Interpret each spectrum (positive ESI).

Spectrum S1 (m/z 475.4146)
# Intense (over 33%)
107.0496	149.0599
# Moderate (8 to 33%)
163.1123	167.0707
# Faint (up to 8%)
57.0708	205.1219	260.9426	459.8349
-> Likely octadecyl 3-(3-tert-butyl-4-hydroxyphenyl)propanoate, CCCCCCCCCCCCCCCCCCOC(=O)CCc1ccc(O)c(C(C)(C)C)c1 or a close isomer (C31H54O3, [M+H]+). It comes off at 1189 s.
Peak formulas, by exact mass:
- 107.0496 C7H7O+
- 149.0599 C9H9O2+
- 163.1123 C11H15O+
- 167.0707 C9H11O3+
Structure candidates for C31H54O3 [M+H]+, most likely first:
- octadecyl 3-(3-tert-butyl-4-hydroxyphenyl)propanoate, CCCCCCCCCCCCCCCCCCOC(=O)CCc1ccc(O)c(C(C)(C)C)c1 (71%)
- tetradecyl 3-(3,5-ditert-butyl-4-hydroxyphenyl)propanoate, CCCCCCCCCCCCCCOC(=O)CCc1cc(C(C)(C)C)c(O)c(C(C)(C)C)c1 (4%)
- none of these (25%)

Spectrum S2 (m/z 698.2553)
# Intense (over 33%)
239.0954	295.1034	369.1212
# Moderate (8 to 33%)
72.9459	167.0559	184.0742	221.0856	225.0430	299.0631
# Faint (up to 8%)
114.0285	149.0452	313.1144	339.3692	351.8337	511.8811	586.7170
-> Reads as siloxane background ion. A better scan would help confirm this. It comes off at 1189 s.

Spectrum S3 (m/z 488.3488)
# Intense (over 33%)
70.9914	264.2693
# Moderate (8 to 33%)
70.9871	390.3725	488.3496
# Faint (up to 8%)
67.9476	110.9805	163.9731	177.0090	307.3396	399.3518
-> Likely the lipid CerP 26:1;O2 (C26H52NO6P, [M+H-H2O]+). A better scan would help confirm this. It comes off at 1173 s.
Peak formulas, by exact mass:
- 264.2693 C18H34N+
- 390.3725 C26H48NO+ (H3PO4 lost)
- 488.3496 precursor

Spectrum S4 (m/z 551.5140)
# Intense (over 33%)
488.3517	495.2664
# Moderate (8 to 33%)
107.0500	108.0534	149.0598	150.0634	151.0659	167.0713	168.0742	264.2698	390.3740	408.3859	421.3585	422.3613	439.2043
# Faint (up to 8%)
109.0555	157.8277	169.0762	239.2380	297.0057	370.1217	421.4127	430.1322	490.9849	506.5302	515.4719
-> Low-mass fragments fit 167.0713 C9H11O3+, 107.0500 C7H7O+. Formula: undetermined. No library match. It comes off at 1184 s.

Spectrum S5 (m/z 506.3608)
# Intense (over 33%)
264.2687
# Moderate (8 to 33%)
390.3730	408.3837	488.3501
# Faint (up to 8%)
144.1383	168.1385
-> Likely the lipid CerP 26:1;O2 (C26H52NO6P, [M+H]+). It comes off at 1180 s.
Peak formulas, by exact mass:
- 264.2687 C18H34N+
- 408.3837 C26H50NO2+ (H3PO4 lost)
- 488.3501 C26H51NO5P+ (H2O lost)

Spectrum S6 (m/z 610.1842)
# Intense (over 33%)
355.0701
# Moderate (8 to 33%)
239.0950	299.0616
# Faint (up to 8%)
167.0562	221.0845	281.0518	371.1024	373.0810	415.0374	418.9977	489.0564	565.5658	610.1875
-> Reads as siloxane background ion. It comes off at 1180 s.

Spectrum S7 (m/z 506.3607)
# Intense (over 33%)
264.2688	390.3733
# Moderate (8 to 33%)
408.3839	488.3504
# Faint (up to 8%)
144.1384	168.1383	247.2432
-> Likely the lipid CerP 26:1;O2 (C26H52NO6P, [M+H]+). It comes off at 1190 s.
Peak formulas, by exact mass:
- 264.2688 C18H34N+
- 408.3839 C26H50NO2+ (H3PO4 lost)
- 488.3504 C26H51NO5P+ (H2O lost)

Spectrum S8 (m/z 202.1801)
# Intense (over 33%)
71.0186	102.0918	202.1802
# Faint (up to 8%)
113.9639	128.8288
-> Likely formula C11H23NO2 ([M+H]+, ion C11H24NO2+). It comes off at 1175 s.

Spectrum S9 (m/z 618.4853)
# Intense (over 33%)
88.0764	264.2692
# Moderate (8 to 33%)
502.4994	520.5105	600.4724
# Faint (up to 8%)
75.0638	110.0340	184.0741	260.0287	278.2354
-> Likely the lipid CerP 34:1;O2 (C34H68NO6P, [M+H]+). It comes off at 1186 s.
Peak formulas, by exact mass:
- 88.0764 C4H10NO+
- 264.2692 C18H34N+
- 520.5105 C34H66NO2+ (H3PO4 lost)

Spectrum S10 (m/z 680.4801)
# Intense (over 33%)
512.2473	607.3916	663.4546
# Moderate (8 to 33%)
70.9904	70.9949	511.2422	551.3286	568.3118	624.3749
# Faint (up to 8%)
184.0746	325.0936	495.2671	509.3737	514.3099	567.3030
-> [M+NH4]+ of C42H63O4P; best candidate, uncertain: Tris(2,4-di-tert-butylphenyl)phosphate, CC(C)(C)c1ccc(OP(=O)(Oc2ccc(C(C)(C)C)cc2C(C)(C)C)Oc2ccc(C(C)(C)C)cc2C(C)(C)C)c(C(C)(C)C)c1. A better scan would help confirm this. It comes off at 1180 s.
Peak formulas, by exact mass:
- 495.2671 C30H40O4P+
- 551.3286 C34H48O4P+
- 607.3916 C38H56O4P+ (C4H11N lost)
- 663.4546 C42H64O4P+ (NH3 lost)
Structure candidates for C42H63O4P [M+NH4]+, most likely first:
- Tris(2,4-di-tert-butylphenyl)phosphate, CC(C)(C)c1ccc(OP(=O)(Oc2ccc(C(C)(C)C)cc2C(C)(C)C)Oc2ccc(C(C)(C)C)cc2C(C)(C)C)c(C(C)(C)C)c1 (67%)
- none of these (33%)

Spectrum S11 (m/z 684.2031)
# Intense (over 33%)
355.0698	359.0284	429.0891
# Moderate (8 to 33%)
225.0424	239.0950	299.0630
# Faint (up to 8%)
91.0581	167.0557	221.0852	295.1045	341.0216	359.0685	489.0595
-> Reads as siloxane background ion. It comes off at 1192 s.

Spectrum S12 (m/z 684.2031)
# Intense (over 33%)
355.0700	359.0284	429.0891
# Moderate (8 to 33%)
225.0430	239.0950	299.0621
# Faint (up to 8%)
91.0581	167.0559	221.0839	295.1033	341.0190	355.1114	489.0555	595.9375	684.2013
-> Reads as siloxane background ion. It comes off at 1181 s.

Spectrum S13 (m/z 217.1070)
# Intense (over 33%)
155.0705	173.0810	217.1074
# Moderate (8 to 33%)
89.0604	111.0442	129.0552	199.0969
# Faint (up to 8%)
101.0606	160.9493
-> The ion is C10H17O5+. A better scan would help confirm this. It comes off at 1188 s.
Peak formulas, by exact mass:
- 89.0604 C4H9O2+
- 111.0442 C6H7O2+
- 129.0552 C6H9O3+ (C4H8O2 lost)
- 155.0705 C8H11O3+ (C2H6O2 lost)
- 173.0810 C8H13O4+ (C2H4O lost)
- 199.0969 C10H15O4+ (H2O lost)
- 217.1074 precursor

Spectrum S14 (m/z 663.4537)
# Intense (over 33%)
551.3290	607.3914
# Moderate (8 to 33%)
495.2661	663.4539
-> [M+H]+ of C42H63O4P, probably Tris(2,4-di-tert-butylphenyl)phosphate, CC(C)(C)c1ccc(OP(=O)(Oc2ccc(C(C)(C)C)cc2C(C)(C)C)Oc2ccc(C(C)(C)C)cc2C(C)(C)C)c(C(C)(C)C)c1. Class: Organic phosphoric acids and derivatives. It comes off at 1188 s.
Peak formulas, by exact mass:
- 495.2661 C30H40O4P+
- 551.3290 C34H48O4P+
- 607.3914 C38H56O4P+ (C4H8 lost)
- 663.4539 precursor
Structure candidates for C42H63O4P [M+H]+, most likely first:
- Tris(2,4-di-tert-butylphenyl)phosphate, CC(C)(C)c1ccc(OP(=O)(Oc2ccc(C(C)(C)C)cc2C(C)(C)C)Oc2ccc(C(C)(C)C)cc2C(C)(C)C)c(C(C)(C)C)c1 (78%)
- none of these (22%)

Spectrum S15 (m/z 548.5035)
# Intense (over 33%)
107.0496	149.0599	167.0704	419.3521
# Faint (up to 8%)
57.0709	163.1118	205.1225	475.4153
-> Likely Irganox 1076, CCCCCCCCCCCCCCCCCCOC(=O)CCc1cc(C(C)(C)C)c(O)c(C(C)(C)C)c1 or a close isomer (C35H62O3, [M+NH4]+). Class: Fatty Acyls. It comes off at 1174 s.
Peak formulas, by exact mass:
- 107.0496 C7H7O+
- 149.0599 C9H9O2+
- 163.1118 C11H15O+
- 167.0704 C9H11O3+
- 205.1225 C13H17O2+
- 419.3521 C27H47O3+
- 475.4153 C31H55O3+ (C4H11N lost)
Structure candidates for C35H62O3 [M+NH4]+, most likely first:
- Irganox 1076, CCCCCCCCCCCCCCCCCCOC(=O)CCc1cc(C(C)(C)C)c(O)c(C(C)(C)C)c1 (73%)
- octadecyl 3-(2,3-ditert-butyl-4-hydroxyphenyl)propanoate, CCCCCCCCCCCCCCCCCCOC(=O)CCc1ccc(O)c(C(C)(C)C)c1C(C)(C)C (5%)
- none of these (22%)

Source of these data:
MS platform: Q Exactive
Run details: material: lipid standard mix; run type: standard
Title: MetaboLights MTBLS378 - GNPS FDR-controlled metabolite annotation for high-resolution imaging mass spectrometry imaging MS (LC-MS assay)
